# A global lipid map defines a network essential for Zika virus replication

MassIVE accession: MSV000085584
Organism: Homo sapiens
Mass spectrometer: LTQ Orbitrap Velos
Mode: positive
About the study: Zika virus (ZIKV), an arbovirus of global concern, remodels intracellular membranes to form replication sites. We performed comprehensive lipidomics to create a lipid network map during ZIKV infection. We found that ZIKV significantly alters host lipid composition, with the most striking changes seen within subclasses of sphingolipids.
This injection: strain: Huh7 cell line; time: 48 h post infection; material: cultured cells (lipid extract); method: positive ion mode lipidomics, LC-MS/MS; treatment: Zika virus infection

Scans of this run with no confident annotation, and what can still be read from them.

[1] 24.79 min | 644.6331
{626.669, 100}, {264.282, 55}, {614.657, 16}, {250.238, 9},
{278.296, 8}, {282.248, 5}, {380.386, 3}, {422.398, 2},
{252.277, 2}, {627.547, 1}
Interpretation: Composition C43H82NO2+; not identified further. A better scan would help confirm this. Much of the strong signal is not assigned to this ion.

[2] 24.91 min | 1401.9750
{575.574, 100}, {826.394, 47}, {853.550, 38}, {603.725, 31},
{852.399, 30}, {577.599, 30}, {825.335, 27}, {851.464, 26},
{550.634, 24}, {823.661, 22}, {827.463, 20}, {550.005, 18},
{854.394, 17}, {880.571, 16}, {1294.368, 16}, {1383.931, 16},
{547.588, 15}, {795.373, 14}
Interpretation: Ion formula probably C77H143O17P2+. Another ion of the same compound would help confirm this. Much of the strong signal is not assigned to this ion.

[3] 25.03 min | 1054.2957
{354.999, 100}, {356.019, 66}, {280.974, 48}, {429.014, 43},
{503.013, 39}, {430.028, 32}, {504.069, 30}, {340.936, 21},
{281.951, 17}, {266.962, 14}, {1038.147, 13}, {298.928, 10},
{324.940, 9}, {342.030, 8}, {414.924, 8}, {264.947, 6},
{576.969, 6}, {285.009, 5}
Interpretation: Likely siloxane background ion. A better scan would help confirm this.

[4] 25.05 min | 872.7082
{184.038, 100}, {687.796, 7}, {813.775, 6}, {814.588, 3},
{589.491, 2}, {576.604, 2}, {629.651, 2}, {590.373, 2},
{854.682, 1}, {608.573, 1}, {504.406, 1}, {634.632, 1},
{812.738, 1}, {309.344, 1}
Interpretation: Composition C50H99NO8P+; not identified further. A better scan would help confirm this.

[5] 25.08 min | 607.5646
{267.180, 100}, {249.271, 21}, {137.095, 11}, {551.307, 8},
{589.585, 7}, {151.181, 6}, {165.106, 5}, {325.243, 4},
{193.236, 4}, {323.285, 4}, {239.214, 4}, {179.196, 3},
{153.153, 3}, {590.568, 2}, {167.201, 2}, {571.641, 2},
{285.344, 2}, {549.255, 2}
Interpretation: Composition C39H75O4+; not identified further. A better scan would help confirm this.

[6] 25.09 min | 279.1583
{149.023, 100} (C8H5O3+), {262.181, 4}, {112.990, 1}, {185.924, 1},
{98.892, 1}
Interpretation: Ion C16H23O4+, likely [M+H]+ of C16H22O4; structure open. Likely class: Benzene and substituted derivatives.
Ranked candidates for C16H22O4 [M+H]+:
Dibutyl phthalate, CCCCOC(=O)c1ccccc1C(=O)OCCCC, p=0.27
Diisobutyl phthalate, CC(C)COC(=O)c1ccccc1C(=O)OCC(C)C, p=0.07
Octyl hydrogen phthalate, CCCCCCCCOC(=O)c1ccccc1C(=O)O, p=0.07
none of these, p=0.59

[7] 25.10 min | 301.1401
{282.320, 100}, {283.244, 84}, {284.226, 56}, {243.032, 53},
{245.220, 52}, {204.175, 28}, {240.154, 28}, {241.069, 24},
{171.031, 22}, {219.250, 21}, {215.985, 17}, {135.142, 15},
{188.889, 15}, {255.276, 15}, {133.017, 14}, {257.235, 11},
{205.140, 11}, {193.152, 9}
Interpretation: Ion formula probably C16H22NaO4+. A better scan would help confirm this.

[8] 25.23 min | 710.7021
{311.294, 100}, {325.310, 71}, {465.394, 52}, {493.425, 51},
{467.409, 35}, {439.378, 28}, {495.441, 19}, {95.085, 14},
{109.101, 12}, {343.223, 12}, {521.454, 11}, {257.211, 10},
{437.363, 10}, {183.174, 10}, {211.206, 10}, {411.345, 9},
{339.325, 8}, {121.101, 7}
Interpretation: Fragments with one fitting formula: 121.101 C9H13+, 109.101 C8H13+, 95.085 C7H11+. Formula: undetermined. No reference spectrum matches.

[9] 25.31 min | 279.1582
{149.023, 100} (C8H5O3+), {262.180, 4}, {162.964, 1}, {221.261, 1}
Interpretation: Ion C16H23O4+, likely [M+H]+ of C16H22O4; structure open. Likely class: Benzene and substituted derivatives.
Ranked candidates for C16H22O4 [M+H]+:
Dibutyl phthalate, CCCCOC(=O)c1ccccc1C(=O)OCCCC, p=0.27
Octyl hydrogen phthalate, CCCCCCCCOC(=O)c1ccccc1C(=O)O, p=0.06
Diisobutyl phthalate, CC(C)COC(=O)c1ccccc1C(=O)OCC(C)C, p=0.06
none of these, p=0.61

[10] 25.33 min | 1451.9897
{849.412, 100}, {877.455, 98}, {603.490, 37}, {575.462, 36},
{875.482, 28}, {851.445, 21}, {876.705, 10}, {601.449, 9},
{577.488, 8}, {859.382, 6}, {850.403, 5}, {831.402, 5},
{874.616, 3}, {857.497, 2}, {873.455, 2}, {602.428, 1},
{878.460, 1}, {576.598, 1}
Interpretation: Ion formula probably C79H146NaO17P2+. A better scan would help confirm this. Much of the strong signal is not assigned to this ion.

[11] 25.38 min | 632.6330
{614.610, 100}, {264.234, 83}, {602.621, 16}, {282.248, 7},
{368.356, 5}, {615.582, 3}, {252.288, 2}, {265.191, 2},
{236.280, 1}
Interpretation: Composition C42H82NO2+; not identified further. A better scan would help confirm this. Much of the strong signal is not assigned to this ion.

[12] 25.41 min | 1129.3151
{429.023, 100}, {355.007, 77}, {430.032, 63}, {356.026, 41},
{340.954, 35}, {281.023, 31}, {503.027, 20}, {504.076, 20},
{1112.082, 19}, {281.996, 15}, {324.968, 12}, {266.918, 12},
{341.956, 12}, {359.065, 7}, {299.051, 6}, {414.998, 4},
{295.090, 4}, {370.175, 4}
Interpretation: Likely siloxane background ion. A better scan would help confirm this.

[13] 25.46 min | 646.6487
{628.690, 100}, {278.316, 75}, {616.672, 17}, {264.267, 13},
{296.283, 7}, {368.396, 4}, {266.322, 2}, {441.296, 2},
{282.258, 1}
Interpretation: Composition C43H84NO2+; not identified further. A better scan would help confirm this. Much of the strong signal is not assigned to this ion.

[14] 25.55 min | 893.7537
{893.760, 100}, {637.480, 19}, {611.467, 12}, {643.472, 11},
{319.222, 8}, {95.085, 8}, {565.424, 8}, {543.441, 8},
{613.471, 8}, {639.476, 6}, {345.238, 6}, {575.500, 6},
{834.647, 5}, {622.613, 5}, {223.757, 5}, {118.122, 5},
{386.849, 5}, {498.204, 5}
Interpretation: Ion formula probably C53H101N2O8+. Another ion of the same compound would help confirm this.

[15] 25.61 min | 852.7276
{577.518, 100} (C37H69O4+), {111.044, 26} (C6H7O2+), {129.055, 18} (C6H9O3+), {579.461, 17} (C35H63O6+),
{184.073, 15} (C9H12O4+•), {553.446, 15} (C33H61O6+), {101.059, 14} (C5H9O2+), {274.970, 12},
{185.080, 9} (C9H13O4+), {265.253, 8} (C18H33O+), {467.335, 8} (C27H47O6+), {441.319, 7},
{109.101, 6} (C8H13+), {794.645, 6}, {578.525, 5}, {123.116, 5} (C9H15+),
{95.085, 5} (C7H11+), {767.615, 5}
Interpretation: Ion formula probably C51H98NO8+.

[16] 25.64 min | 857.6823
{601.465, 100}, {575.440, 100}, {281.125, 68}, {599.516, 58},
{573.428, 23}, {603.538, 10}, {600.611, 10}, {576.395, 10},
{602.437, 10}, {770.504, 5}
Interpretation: Composition C51H94NaO8+; not identified further. A better scan would help confirm this.

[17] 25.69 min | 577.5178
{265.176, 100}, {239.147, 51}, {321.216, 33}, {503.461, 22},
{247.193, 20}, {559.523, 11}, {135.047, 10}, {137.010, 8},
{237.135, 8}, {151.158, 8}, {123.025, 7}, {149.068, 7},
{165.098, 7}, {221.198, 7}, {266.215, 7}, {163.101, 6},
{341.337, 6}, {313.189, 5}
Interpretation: Ion formula probably C37H69O4+. A better scan would help confirm this.

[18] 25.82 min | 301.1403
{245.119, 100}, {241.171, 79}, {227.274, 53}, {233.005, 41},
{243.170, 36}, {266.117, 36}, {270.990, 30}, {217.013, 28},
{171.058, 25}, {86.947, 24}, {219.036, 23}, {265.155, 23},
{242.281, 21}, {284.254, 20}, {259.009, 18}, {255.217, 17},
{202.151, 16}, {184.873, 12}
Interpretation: Ion formula probably C16H22NaO4+. A better scan would help confirm this.

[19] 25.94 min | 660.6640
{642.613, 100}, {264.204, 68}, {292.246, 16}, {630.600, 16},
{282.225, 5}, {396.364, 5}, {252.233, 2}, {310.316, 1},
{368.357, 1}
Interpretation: Composition C44H86NO2+; not identified further. A better scan would help confirm this. Much of the strong signal is not assigned to this ion.

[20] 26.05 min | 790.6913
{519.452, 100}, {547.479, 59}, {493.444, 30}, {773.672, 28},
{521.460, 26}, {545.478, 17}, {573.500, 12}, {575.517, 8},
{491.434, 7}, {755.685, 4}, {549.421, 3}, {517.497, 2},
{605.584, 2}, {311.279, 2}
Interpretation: Composition C49H92NO6+; not identified further.

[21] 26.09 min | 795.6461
{541.482, 100} (C33H65O5+), {569.504, 72}, {567.505, 29}, {543.509, 27} (C35H68NaO2+),
{515.485, 25}, {595.545, 18}, {513.450, 11} (C31H61O5+), {542.483, 11},
{570.508, 9}, {519.471, 9}, {547.479, 8}, {597.518, 8},
{539.423, 7}, {571.579, 4}, {568.538, 4}, {544.537, 4},
{493.456, 3}, {521.563, 3}
Interpretation: Ion C49H88NaO6+, likely [M+Na]+ of C49H88O6; structure open. A better scan would help confirm this.

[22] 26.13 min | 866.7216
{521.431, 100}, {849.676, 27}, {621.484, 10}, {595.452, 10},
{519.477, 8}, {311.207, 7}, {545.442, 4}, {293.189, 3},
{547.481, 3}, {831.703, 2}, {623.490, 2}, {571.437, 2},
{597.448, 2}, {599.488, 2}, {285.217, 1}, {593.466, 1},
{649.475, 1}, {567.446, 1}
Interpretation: Composition C55H96NO6+; not identified further.

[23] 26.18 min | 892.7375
{547.439, 100} (C37H57NO2+•), {875.684, 25}, {621.438, 16} (C39H59NO5+•), {311.162, 7},
{545.460, 4}, {593.489, 3}, {649.478, 3}, {293.219, 2},
{857.735, 2}, {571.432, 2}, {623.534, 1}, {573.441, 1},
{597.465, 1}
Interpretation: Composition C57H98NO6+; not identified further. Likely class: Glycerolipids. A better scan would help confirm this.

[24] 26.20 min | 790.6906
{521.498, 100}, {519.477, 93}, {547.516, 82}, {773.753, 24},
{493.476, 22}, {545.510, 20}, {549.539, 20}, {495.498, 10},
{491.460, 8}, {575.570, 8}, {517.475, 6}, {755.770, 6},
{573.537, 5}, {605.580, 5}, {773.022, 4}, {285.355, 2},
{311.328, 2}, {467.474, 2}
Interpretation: Composition C49H92NO6+; not identified further. A better scan would help confirm this.

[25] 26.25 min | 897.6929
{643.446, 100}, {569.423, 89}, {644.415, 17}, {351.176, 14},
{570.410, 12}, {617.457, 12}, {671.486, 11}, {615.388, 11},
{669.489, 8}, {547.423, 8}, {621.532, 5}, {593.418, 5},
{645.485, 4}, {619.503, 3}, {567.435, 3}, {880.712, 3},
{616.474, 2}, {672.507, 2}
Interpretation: Composition C57H94NaO6+; not identified further. A better scan would help confirm this.
